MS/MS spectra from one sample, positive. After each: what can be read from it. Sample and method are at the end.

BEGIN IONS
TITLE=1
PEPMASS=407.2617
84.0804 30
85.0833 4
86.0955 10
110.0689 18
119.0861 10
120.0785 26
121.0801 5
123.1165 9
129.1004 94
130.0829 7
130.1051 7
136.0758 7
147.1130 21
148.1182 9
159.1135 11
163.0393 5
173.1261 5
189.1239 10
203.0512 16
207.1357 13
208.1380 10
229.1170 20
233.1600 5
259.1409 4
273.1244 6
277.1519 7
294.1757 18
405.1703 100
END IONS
Tentative composition C21H35N4O4+. A better scan would help confirm this. RT = 2.8 min.
Peak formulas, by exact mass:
- 84.0804 C5H10N+
- 86.0955 C5H12N+
- 123.1165 C9H15+
- 136.0758 C8H10NO+
- 147.1130 C6H15N2O2+
- 173.1261 C8H17N2O2+
- 189.1239 C11H15N3+•
- 207.1357 C13H19O2+
- 229.1170 C10H17N2O4+
- 233.1600 C9H21N4O3+
- 259.1409 C15H19N2O2+
- 277.1519 C15H21N2O3+

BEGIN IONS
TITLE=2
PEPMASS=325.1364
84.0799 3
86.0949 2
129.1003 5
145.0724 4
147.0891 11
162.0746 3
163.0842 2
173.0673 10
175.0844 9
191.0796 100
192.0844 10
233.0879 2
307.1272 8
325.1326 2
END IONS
Likely Quinoxalinedione + 2Methyl +, Cc1cc2[nH]c(=O)c(=O)n(CC(O)C(O)C(O)CO)c2cc1C (C15H20N2O6, [M+H]+). Likely class: Diazanaphthalenes. RT = 2.7 min.
Peak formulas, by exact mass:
- 175.0844 C10H11N2O+
- 191.0796 C10H11N2O2+ (*n1c(=O)c(=O)[nH]c2cc(C)c(C)cc21)
- 307.1272 C15H19N2O5+
Chance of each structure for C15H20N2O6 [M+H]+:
- Quinoxalinedione + 2Methyl +, Cc1cc2[nH]c(=O)c(=O)n(CC(O)C(O)C(O)CO)c2cc1C (78%)
- Cc1cc2[nH]c(=O)c(=O)[nH]c2c(CC(O)C(O)C(O)CO)c1C (5%)
- none of these (17%)

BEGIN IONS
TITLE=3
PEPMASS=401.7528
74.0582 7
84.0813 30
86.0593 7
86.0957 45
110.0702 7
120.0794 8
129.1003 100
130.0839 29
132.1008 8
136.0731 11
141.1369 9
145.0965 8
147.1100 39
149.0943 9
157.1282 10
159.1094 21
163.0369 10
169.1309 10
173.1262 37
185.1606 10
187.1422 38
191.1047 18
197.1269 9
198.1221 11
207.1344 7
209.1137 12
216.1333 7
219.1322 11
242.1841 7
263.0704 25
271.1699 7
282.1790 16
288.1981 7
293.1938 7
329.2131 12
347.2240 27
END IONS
Low-mass fragments fit 141.1369 C8H17N2+, 86.0957 C5H12N+, 86.0593 C4H8NO+, 84.0813 C5H10N+. Often a marker: 86.0957 (leucine or isoleucine immonium), 84.0813 (lysine or pipecolate immonium); isomers are possible. RT = 2.7 min

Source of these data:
Species: Solanum tuberosum
Instrument: maXis
Preparation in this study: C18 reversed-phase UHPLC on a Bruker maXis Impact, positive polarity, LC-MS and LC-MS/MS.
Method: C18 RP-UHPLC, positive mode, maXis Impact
Title: Food potato 2018
